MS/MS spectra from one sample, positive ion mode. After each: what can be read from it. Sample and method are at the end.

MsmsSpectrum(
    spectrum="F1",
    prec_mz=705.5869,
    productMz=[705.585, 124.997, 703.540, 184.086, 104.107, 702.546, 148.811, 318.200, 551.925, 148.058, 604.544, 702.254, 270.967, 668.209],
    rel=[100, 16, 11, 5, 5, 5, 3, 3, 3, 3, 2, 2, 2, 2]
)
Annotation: Best ion formula, uncertain: C39H82N2O6P+. RT = 18.1 min

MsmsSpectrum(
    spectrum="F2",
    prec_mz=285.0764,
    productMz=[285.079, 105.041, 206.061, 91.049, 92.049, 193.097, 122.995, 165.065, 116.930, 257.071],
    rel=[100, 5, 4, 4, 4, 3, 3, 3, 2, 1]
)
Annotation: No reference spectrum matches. Formula: undetermined. Fragments with one fitting formula: 92.049 C6H6N+. RT = 18.2 min

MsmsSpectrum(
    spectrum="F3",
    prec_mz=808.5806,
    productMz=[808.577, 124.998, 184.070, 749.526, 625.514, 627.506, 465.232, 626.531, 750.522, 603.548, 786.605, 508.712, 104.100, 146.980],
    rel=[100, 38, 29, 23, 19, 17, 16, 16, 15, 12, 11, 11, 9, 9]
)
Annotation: Probably PC 38:5, C46H82NO8P, as [M+H]+. RT = 18.3 min

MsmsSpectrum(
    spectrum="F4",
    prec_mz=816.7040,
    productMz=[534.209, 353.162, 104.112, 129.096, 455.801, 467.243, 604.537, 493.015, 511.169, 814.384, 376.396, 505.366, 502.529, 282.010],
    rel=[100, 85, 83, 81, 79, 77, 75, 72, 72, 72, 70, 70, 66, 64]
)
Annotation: Best ion formula, uncertain: C51H94NO6+. Much of the strong signal is not assigned to this ion. RT = 18.3 min

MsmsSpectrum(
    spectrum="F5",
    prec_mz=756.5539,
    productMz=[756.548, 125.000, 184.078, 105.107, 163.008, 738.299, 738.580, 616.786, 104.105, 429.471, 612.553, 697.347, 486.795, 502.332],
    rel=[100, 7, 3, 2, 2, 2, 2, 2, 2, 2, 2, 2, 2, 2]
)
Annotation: Probably PC 34:3, C42H78NO8P, as [M+H]+. RT = 18.7 min

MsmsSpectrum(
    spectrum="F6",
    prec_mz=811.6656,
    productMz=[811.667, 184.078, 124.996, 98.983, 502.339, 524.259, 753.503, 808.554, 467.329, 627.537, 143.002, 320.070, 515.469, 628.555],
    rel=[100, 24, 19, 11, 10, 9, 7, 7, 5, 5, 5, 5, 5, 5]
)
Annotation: Best ion formula, uncertain: C47H92N2O6P+. RT = 18.8 min

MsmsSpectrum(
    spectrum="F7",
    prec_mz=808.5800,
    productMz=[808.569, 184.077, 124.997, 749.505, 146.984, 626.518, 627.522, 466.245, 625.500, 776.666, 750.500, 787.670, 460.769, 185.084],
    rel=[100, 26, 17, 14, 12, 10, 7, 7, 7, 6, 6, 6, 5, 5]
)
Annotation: Best ion formula, uncertain: C46H83NO8P+. RT = 18.9 min

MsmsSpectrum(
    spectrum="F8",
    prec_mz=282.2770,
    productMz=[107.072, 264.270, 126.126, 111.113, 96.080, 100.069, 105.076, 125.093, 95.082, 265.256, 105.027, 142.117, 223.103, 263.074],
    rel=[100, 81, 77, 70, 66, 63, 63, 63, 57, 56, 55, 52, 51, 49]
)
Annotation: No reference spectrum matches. Formula candidates: C18H36NO+ (28% of fragment height). Fragments with one fitting formula: 126.126 C8H16N+. RT = 19.0 min

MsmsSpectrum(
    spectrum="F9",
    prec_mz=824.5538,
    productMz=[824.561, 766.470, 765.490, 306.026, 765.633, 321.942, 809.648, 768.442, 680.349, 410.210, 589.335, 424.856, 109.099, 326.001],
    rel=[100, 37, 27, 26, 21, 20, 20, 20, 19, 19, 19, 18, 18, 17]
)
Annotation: Best ion formula, uncertain: C44H84KNO8P+. This ion alone may not settle the call. RT = 19.3 min

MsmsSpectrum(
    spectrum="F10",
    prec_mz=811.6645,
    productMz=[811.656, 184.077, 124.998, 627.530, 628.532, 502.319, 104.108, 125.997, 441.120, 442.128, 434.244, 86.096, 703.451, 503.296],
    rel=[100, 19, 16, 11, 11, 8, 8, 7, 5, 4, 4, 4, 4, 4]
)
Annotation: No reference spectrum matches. Formula: undetermined. Fragments with one fitting formula: 104.108 C5H14NO+, 86.096 C5H12N+. RT = 19.4 min

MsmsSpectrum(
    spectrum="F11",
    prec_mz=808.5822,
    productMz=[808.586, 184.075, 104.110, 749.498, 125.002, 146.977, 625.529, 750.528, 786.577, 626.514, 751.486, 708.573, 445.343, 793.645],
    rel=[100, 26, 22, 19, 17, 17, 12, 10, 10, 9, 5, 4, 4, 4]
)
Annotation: Probably PC 38:5, C46H82NO8P, as [M+H]+. RT = 19.5 min

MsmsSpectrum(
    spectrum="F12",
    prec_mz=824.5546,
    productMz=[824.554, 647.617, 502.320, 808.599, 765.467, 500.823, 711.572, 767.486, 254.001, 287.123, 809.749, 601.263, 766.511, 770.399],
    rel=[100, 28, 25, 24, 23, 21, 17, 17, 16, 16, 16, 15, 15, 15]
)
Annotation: Best ion formula, uncertain: C44H84KNO8P+. This ion alone may not settle the call. RT = 19.6 min

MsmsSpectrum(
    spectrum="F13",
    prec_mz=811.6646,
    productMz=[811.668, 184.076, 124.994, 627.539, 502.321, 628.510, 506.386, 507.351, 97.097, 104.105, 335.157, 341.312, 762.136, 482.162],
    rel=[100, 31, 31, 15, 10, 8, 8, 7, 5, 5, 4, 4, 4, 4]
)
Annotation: Best ion formula, uncertain: C47H92N2O6P+. RT = 19.9 min

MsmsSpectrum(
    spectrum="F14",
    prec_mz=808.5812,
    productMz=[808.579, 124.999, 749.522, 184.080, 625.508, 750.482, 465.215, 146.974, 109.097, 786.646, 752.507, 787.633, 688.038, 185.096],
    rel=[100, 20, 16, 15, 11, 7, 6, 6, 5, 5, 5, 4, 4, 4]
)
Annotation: Best ion formula, uncertain: C46H83NO8P+. A better scan would help confirm this. RT = 20.0 min

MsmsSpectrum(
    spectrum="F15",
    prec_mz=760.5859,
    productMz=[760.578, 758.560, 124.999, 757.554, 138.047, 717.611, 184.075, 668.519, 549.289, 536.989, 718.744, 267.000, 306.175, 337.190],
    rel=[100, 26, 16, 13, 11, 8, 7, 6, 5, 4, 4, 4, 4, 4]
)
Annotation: Best ion formula, uncertain: C42H83NO8P+. A better scan would help confirm this. RT = 20.1 min

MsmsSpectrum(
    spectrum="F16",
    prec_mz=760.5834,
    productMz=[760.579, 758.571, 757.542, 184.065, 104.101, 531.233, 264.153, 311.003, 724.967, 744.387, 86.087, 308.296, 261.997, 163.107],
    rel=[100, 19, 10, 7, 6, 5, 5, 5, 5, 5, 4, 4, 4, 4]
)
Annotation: Best ion formula, uncertain: C42H83NO8P+. RT = 20.2 min

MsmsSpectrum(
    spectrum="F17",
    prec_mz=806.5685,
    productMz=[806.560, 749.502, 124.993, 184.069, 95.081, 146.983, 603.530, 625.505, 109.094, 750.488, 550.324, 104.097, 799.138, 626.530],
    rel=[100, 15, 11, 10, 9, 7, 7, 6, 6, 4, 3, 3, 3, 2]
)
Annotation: Tentatively the lipid PC 38:6 (C46H80NO8P, [M+H]+). RT = 20.2 min

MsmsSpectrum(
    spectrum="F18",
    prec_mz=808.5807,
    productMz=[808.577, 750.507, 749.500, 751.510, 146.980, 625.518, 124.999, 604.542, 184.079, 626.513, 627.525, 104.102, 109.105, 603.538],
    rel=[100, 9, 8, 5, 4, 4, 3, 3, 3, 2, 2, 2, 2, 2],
    label=["precursor", "C40H74NNaO8P+", "C41H75NaO8P+", "", "C2H5NaO4P+", "", "", "", "", "", "", "", "", "C39H71O4+"]
)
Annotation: Ion C44H84NNaO8P+, likely [M+Na]+ of C44H84NO8P; structure open. Class: Glycerophospholipids. Estimated probability 0.81. RT = 20.3 min

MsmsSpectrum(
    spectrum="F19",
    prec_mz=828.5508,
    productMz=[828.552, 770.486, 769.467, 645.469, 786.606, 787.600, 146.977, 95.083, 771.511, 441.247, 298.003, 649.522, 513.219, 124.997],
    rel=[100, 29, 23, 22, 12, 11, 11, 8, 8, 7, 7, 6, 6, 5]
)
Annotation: The ion is C46H80NNaO8P+. This ion alone may not settle the call. RT = 20.3 min

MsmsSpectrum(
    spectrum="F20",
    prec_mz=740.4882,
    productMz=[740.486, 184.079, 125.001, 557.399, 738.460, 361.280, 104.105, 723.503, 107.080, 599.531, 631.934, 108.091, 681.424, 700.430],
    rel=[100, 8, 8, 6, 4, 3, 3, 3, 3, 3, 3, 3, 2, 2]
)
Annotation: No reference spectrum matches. Formula: undetermined. Fragments with one fitting formula: 107.080 C3H11N2O2+, 104.105 C5H14NO+. RT = 20.4 min

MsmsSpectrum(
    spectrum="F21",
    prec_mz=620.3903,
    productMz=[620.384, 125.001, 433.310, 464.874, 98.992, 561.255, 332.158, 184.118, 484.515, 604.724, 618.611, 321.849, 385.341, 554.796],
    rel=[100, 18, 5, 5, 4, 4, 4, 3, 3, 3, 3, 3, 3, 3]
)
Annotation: Best ion formula, uncertain: C31H59NO9P+. RT = 20.5 min

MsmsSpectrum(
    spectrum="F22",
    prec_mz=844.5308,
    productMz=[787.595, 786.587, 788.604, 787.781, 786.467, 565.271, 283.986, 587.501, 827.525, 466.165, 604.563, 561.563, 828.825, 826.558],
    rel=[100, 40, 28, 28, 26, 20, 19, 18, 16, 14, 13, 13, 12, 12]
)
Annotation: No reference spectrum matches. Formula: undetermined. RT = 20.6 min

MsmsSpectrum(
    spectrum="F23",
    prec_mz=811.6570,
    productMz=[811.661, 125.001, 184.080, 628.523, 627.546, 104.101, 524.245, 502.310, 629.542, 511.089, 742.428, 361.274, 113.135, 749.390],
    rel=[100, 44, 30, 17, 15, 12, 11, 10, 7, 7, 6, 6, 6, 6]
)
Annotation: Best ion formula, uncertain: C47H92N2O6P+. A better scan would help confirm this. RT = 20.6 min

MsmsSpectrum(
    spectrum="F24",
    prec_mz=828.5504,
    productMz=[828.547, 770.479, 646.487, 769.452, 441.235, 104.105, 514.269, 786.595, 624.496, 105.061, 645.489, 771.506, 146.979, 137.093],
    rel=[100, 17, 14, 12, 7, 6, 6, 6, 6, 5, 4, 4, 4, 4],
    label=["precursor", "", "C37H70NNaO4P+", "", "", "C5H14NO+", "C27H42NNaO5P+", "", "", "", "", "", "", "C7H14NaO+"]
)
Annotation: Tentatively the lipid PC O-38:7;O (C46H80NO8P, [M+Na]+). A better scan would help confirm this. Estimated probability 0.69. RT = 20.8 min

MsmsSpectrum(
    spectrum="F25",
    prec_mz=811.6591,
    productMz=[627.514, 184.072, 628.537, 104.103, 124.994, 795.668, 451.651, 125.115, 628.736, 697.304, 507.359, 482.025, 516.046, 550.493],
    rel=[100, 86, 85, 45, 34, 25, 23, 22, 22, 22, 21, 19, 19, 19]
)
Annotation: Best ion formula, uncertain: C47H92N2O6P+. A better scan would help confirm this. RT = 21.1 min

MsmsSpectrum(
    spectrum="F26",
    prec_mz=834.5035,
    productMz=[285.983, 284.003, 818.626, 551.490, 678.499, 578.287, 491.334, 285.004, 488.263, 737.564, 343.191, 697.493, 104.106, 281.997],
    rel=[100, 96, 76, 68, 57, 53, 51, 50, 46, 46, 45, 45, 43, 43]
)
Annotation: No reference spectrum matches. Formula: undetermined. Fragments with one fitting formula: 104.106 C5H14NO+. RT = 21.1 min

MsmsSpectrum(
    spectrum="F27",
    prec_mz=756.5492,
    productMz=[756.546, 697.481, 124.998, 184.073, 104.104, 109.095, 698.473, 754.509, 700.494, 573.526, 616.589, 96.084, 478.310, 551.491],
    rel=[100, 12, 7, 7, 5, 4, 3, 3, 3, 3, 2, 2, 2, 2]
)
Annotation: Best ion formula, uncertain: C42H79NO8P+. RT = 21.2 min

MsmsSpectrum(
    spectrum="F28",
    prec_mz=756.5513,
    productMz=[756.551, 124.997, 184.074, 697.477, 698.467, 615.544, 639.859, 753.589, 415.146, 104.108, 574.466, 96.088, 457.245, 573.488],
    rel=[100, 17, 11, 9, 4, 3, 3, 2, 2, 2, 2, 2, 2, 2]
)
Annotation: Best ion formula, uncertain: C42H79NO8P+. RT = 21.3 min

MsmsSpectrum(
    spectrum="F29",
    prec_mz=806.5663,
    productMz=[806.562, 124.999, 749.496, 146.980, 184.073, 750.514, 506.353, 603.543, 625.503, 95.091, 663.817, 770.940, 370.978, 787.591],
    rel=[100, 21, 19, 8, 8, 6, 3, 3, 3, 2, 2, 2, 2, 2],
    label=["precursor", "C2H6O4P+", "", "", "C5H15NO4P+", "", "", "", "", "", "", "", "", ""]
)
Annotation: Ion C46H81NO8P+, likely [M+H]+ of C46H80NO8P; structure open. Class: Glycerophospholipids. Estimated probability 0.74. RT = 21.3 min

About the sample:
Source: Homo sapiens
MS platform: micrOTOF-Q II
Extract: acetonitrile-methanol (1:1)
Clinical group: COVID-19 (SARS-CoV-2), hospitalized
Method: reverse phase C18, ESI positive, micrOTOF-Q II
Material: blood
Data set: Randomized clinical trial for the treatment of moderate to severe cases of the disease caused by the new coronavirus-2019 with chloroquine and placebo versus chloroquine and colchicine
MassIVE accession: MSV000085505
